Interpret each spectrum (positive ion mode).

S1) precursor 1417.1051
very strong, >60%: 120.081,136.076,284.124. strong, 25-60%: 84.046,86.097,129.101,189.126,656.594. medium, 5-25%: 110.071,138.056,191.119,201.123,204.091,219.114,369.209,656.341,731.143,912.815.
By mass alone: 136.076 C8H10NO+, 120.081 C8H10N+, 110.071 C5H8N3+, 86.097 C5H12N+. Possible markers: 136.076 (tyrosine immonium), 120.081 (phenylalanine immonium), 110.071 (histidine immonium). No confident formula. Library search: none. Elutes at 6.0 min.

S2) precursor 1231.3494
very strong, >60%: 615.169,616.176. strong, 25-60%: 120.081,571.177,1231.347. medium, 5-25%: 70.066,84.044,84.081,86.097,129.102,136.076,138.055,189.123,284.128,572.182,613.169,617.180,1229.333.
The ion at 616.176 would be the monomer if this is a proton-bound dimer. By mass alone: 138.055 C7H8NO2+, 136.076 C8H10NO+, 120.081 C8H10N+, 86.097 C5H12N+, 84.081 C5H10N+, 84.044 C4H6NO+. Possible markers: 136.076 (tyrosine immonium), 120.081 (phenylalanine immonium). No confident formula. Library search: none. Elutes at 6.1 min.

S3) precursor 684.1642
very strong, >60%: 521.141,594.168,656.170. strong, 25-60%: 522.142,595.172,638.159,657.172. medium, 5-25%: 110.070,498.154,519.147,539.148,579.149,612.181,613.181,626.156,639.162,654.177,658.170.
Precursor loses CO to 656.170, CH2O2 to 638.159. No confident formula. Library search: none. Elutes at 6.2 min.

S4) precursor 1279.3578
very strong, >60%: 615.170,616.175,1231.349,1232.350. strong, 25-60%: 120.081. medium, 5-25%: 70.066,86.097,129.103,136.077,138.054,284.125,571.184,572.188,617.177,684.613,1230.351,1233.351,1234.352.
Precursor loses CH2O2 to 1233.351. By mass alone: 129.103 C6H13N2O+, 120.081 C8H10N+, 86.097 C5H12N+, 70.066 C4H8N+. Possible markers: 120.081 (phenylalanine immonium), 86.097 (leucine or isoleucine immonium). No confident formula. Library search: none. Elutes at 6.2 min.

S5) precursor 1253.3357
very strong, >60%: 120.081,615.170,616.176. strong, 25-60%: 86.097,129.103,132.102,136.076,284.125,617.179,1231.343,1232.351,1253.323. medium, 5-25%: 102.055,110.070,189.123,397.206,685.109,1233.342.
By mass alone: 136.076 C8H10NO+, 129.103 C6H13N2O+, 120.081 C8H10N+, 102.055 C4H8NO2+, 86.097 C5H12N+. Possible markers: 136.076 (tyrosine immonium), 120.081 (phenylalanine immonium), 86.097 (leucine or isoleucine immonium). No confident formula. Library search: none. Elutes at 6.2 min.

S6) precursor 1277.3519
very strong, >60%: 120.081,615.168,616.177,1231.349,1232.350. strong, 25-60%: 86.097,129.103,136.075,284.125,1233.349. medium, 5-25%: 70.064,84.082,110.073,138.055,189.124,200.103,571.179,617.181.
Precursor loses CH2O2 to 1231.349. By mass alone: 129.103 C6H13N2O+, 120.081 C8H10N+, 86.097 C5H12N+, 84.082 C5H10N+. Possible markers: 120.081 (phenylalanine immonium), 84.082 (lysine or pipecolate immonium). No confident formula. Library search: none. Elutes at 6.2 min.

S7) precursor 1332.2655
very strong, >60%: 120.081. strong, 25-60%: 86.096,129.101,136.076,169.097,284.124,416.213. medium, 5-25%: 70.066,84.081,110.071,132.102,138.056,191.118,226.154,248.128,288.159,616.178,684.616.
By mass alone: 136.076 C8H10NO+, 132.102 C6H14NO2+, 120.081 C8H10N+, 110.071 C5H8N3+, 86.096 C5H12N+, 84.081 C5H10N+, 70.066 C4H8N+. Possible markers: 136.076 (tyrosine immonium), 120.081 (phenylalanine immonium), 110.071 (histidine immonium). No confident formula. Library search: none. Elutes at 6.2 min.

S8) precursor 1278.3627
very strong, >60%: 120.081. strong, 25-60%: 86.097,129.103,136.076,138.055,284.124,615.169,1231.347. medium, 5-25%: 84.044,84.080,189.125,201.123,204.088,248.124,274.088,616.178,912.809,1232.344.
By mass alone: 136.076 C8H10NO+, 129.103 C6H13N2O+, 120.081 C8H10N+, 86.097 C5H12N+, 84.080 C5H10N+, 84.044 C4H6NO+. Possible markers: 136.076 (tyrosine immonium), 120.081 (phenylalanine immonium), 84.080 (lysine or pipecolate immonium). No confident formula. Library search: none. Elutes at 6.2 min.

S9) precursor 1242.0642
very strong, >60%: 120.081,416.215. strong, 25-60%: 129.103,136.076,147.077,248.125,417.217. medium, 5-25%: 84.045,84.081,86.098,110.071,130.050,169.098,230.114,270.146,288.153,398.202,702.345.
By mass alone: 147.077 C5H11N2O3+, 130.050 C5H8NO3+, 129.103 C6H13N2O+, 120.081 C8H10N+, 110.071 C5H8N3+, 84.081 C5H10N+. Possible markers: 120.081 (phenylalanine immonium). No confident formula. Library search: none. Elutes at 6.3 min.

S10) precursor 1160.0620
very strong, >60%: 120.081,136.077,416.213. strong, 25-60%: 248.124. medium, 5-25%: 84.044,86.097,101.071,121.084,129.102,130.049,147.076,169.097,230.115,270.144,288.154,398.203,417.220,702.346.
By mass alone: 147.076 C5H11N2O3+, 136.077 C8H10NO+, 130.049 C5H8NO3+, 120.081 C8H10N+, 101.071 C4H9N2O+, 86.097 C5H12N+, 84.044 C4H6NO+. Possible markers: 136.077 (tyrosine immonium), 120.081 (phenylalanine immonium). No confident formula. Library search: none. Elutes at 6.3 min.

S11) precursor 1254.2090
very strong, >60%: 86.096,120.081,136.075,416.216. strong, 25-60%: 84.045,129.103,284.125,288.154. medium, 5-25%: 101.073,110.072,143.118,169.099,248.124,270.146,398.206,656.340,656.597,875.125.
By mass alone: 143.118 C7H15N2O+, 129.103 C6H13N2O+, 120.081 C8H10N+. Possible markers: 120.081 (phenylalanine immonium). No confident formula. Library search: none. Elutes at 6.3 min.

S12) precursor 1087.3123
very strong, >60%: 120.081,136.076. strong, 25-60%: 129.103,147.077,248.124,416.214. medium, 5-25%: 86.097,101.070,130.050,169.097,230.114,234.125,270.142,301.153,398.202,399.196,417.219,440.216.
By mass alone: 147.077 C5H11N2O3+, 136.076 C8H10NO+, 130.050 C5H8NO3+, 129.103 C6H13N2O+, 120.081 C8H10N+, 86.097 C5H12N+. Possible markers: 136.076 (tyrosine immonium), 120.081 (phenylalanine immonium). No confident formula. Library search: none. Elutes at 6.3 min.

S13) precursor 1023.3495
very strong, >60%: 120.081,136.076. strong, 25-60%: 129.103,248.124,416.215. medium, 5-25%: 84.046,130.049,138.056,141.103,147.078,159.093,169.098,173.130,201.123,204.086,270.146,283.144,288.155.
By mass alone: 141.103 C7H13N2O+, 138.056 C7H8NO2+, 129.103 C6H13N2O+, 120.081 C8H10N+. Possible markers: 120.081 (phenylalanine immonium). No confident formula. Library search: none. Elutes at 6.3 min.

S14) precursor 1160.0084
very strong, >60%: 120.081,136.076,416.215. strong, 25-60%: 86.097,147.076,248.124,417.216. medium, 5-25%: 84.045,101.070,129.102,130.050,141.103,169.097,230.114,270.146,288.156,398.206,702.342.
By mass alone: 169.097 C8H13N2O2+, 147.076 C5H11N2O3+, 136.076 C8H10NO+, 130.050 C5H8NO3+, 129.102 C6H13N2O+, 120.081 C8H10N+, 101.070 C4H9N2O+, 86.097 C5H12N+, 84.045 C4H6NO+. Possible markers: 136.076 (tyrosine immonium), 120.081 (phenylalanine immonium), 86.097 (leucine or isoleucine immonium). No confident formula. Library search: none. Elutes at 6.3 min.

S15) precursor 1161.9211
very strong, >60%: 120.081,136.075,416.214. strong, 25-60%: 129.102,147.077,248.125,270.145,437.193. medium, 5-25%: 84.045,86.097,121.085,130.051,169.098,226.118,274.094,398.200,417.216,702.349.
By mass alone: 130.051 C5H8NO3+, 120.081 C8H10N+. Possible markers: 120.081 (phenylalanine immonium). No confident formula. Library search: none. Elutes at 6.3 min.

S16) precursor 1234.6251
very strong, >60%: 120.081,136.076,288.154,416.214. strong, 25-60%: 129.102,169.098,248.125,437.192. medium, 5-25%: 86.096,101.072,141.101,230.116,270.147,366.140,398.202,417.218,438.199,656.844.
By mass alone: 136.076 C8H10NO+, 129.102 C6H13N2O+, 120.081 C8H10N+, 86.096 C5H12N+. Possible markers: 136.076 (tyrosine immonium), 120.081 (phenylalanine immonium), 86.096 (leucine or isoleucine immonium). No confident formula. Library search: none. Elutes at 6.3 min.

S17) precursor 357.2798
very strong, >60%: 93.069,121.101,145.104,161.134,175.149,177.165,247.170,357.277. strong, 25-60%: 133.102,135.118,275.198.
Tentative composition C24H37O2+. Elutes at 6.5 min.

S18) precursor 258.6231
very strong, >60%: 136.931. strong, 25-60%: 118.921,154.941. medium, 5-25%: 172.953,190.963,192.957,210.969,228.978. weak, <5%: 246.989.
Likely inorganic or metal-containing ion. Elutes at 6.8 min.

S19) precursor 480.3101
very strong, >60%: 339.290 [C21H39O3+ (C2H8NO4P lost)]. medium, 5-25%: 104.106,184.075 [C12H10NO+],308.293,340.295. weak, <5%: 83.086 [C6H11+],86.097,121.098,124.999,125.096,135.117,149.129,155.009,173.018,309.300,339.247,477.311,480.314 [precursor].
The ion is C23H47NO7P+. Class: Glycerophospholipids. A better scan would help confirm this. Elutes at 7.1 min.

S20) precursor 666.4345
very strong, >60%: 184.074 [C5H15NO4P+]. medium, 5-25%: 185.076,666.433 [precursor]. weak, <5%: 86.098,622.036.
Tentatively the lipid PC 25:1;O2 (C33H64NO10P, [M+H]+). Elutes at 7.6 min.

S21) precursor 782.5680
very strong, >60%: 184.073 [C5H15NO4P+]. medium, 5-25%: 146.982,185.076,597.487,721.480,780.551,782.567 [precursor]. weak, <5%: 86.097,575.505,598.490,722.479.
Tentative composition C44H81NO8P+. Class: Glycerophospholipids. Elutes at 10.6 min.

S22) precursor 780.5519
very strong, >60%: 146.982 [C2H5NaO4P+],184.073,597.486,721.478 [C39H71NaO8P+ (C3H9N lost)],780.551 [precursor]. strong, 25-60%: 575.505 [C37H67O4+],598.489,722.483. medium, 5-25%: 86.097 [C5H12N+],576.506,599.494,723.483. weak, <5%: 147.985,164.993,185.075,239.237,465.239 [C23H39NaO6P+],577.512.
Tentatively the lipid PC 34:2 (C42H80NO8P, [M+Na]+). Elutes at 13.1 min.

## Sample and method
Organism: Homo sapiens
MS platform: maXis
Preparation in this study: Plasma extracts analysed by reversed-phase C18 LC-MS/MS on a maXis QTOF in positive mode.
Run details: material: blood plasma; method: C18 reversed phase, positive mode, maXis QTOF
Project: ONR - Human-Plasma - QTOF
